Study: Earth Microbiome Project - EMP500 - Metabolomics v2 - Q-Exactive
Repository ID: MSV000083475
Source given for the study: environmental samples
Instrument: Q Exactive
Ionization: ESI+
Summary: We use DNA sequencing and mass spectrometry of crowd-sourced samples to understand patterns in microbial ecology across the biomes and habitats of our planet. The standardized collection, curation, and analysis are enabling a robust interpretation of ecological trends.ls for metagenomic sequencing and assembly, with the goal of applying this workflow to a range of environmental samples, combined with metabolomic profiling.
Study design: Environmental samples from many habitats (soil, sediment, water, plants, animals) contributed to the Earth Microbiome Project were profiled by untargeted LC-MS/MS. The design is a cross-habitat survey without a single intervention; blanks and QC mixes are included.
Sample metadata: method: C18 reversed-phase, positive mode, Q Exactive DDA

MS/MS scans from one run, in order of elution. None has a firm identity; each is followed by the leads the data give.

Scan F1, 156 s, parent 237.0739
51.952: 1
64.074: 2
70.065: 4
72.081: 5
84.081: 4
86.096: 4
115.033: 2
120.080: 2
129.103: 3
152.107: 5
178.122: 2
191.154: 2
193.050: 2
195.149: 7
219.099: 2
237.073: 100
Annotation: Small ions: 129.103 C6H13N2O+, 86.096 C5H12N+, 84.081 C5H10N+, 72.081 C4H10N+, 70.065 C4H8N+. Possible markers: 86.096 (leucine or isoleucine immonium), 84.081 (lysine or pipecolate immonium), 70.065 (proline immonium).

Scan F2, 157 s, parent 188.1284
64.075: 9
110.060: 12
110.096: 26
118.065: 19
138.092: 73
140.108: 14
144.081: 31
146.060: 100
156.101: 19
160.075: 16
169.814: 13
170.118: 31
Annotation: C9H18NO3+; most likely C9H17NO3 as [M+H]+. No structure assigned.
Annotated peaks: 110.060 = C6H8NO+ (C3H10O2 lost); 110.096 = C7H12N+ (C2H6O3 lost); 118.065 = C8H8N+ (CH10O3 lost); 138.092 = C8H12NO+ (CH6O2 lost); 140.108 = C8H14NO+ (CH4O2 lost); 156.101 = C8H14NO2+ (CH4O lost); 170.118 = C9H16NO2+ (H2O lost)

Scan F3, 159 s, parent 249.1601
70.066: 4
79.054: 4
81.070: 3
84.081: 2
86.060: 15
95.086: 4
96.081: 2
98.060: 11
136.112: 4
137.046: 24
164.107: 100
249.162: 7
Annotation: C14H21N2O2+; most likely C14H20N2O2 as [M+H]+. No structure assigned.
Annotated peaks: 86.060 = C4H8NO+ (C10H13NO lost); 95.086 = C7H11+ (C7H10N2O2 lost); 98.060 = C5H8NO+ (C9H13NO lost); 136.112 = C9H14N+ (C5H7NO2 lost); 164.107 = C10H14NO+ (C4H7NO lost); 249.162 = precursor

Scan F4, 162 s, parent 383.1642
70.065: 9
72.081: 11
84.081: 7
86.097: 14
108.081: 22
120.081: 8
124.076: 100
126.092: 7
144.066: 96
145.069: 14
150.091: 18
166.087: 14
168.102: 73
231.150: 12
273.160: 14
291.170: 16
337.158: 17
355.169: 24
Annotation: Neutral losses: CO to 355.169, CH2O2 to 337.158. Candidate ion formulas, none certain: C18H27N2O5S+, score 0.50. If right, neutral C18H26N2O5S, [M+H]+. Under C18H27N2O5S+: assigned ions: 355.169 C17H27N2O4S+, 337.158 C17H25N2O3S+, 291.170 C16H23N2O3+, 273.160 C16H21N2O2+, 231.150 C14H19N2O+, 168.102 C9H14NO2+, 166.087 C9H12NO2+, 150.091 C9H12NO+, 144.066 C6H10NO3+, 126.092 C7H12NO+, 124.076 C7H10NO+, 120.081 C8H10N+, 108.081 C7H10N+, 86.097 C5H12N+, 84.081 C5H10N+, 72.081 C4H10N+, 70.065 C4H8N+.

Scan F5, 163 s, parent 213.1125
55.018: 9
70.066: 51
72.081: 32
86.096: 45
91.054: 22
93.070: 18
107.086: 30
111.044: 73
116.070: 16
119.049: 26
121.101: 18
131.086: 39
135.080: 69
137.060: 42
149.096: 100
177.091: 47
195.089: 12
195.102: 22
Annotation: Neutral losses: H2O to 195.102, 2 H2O to 177.091, CH2O2 + H2O to 149.096. Small ions: 149.096 C10H13O+, 137.060 C8H9O2+, 135.080 C9H11O+, 121.101 C9H13+, 111.044 C6H7O2+, 107.086 C8H11+, 93.070 C7H9+, 91.054 C7H7+, 72.081 C4H10N+, 70.066 C4H8N+, 55.018 C3H3O+. Possible markers: 91.054 (benzyl or tropylium), 70.066 (proline immonium).

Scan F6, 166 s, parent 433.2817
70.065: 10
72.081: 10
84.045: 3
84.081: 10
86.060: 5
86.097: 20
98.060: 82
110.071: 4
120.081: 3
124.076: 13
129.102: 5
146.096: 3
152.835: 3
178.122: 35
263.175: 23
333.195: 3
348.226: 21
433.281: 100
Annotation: [M+H]+ of C23H36N4O4; best candidate, uncertain: O=C1CCCN1CCC(CC(CCN1CCCC1=O)N1CCCC1=O)N1CCCC1=O.
Annotated peaks: 70.065 = C4H8N+; 72.081 = C4H10N+; 84.081 = C5H10N+; 86.060 = C4H8NO+; 86.097 = C5H12N+; 98.060 = C5H8NO+; 110.071 = C5H8N3+; 124.076 = C7H10NO+; 129.102 = C6H13N2O+; 178.122 = C11H16NO+; 263.175 = C15H23N2O2+ (C8H14N2O2 lost); 433.281 = precursor
Chance of each structure for C23H36N4O4 [M+H]+: O=C1CCCN1CCC(CC(CCN1CCCC1=O)N1CCCC1=O)N1CCCC1=O, p=0.68; not listed, p=0.32

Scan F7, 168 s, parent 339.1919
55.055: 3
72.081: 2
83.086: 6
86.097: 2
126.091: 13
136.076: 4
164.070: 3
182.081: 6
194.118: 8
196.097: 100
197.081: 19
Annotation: Candidate ion formulas, none certain: C17H27N2O5+, score 0.84. If right, neutral C17H26N2O5, [M+H]+. Under C17H27N2O5+: fragment formulas: 197.081 C10H13O4+, 196.097 C10H14NO3+, 194.118 C11H16NO2+, 182.081 C9H12NO3+, 126.091 C7H12NO+, 83.086 C6H11+.

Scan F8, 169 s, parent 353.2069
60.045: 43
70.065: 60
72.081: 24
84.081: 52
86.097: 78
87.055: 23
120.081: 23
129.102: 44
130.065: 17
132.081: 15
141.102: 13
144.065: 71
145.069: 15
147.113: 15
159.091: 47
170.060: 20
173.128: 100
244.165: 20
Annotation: Ion formula probably C18H29N2O5+. This scan alone may not settle the call.
Annotated peaks: 60.045 = C2H6NO+; 70.065 = C4H8N+; 72.081 = C4H10N+; 84.081 = C5H10N+; 86.097 = C5H12N+; 87.055 = C3H7N2O+; 120.081 = C8H10N+; 129.102 = C6H13N2O+; 130.065 = C9H8N+; 132.081 = C9H10N+; 141.102 = C7H13N2O+; 144.065 = C6H10NO3+; 147.113 = C6H15N2O2+; 159.091 = C10H11N2+ (C8H18O5 lost); 170.060 = C11H8NO+ (C7H21NO4 lost); 173.128 = C8H17N2O2+ (C10H12O3 lost)
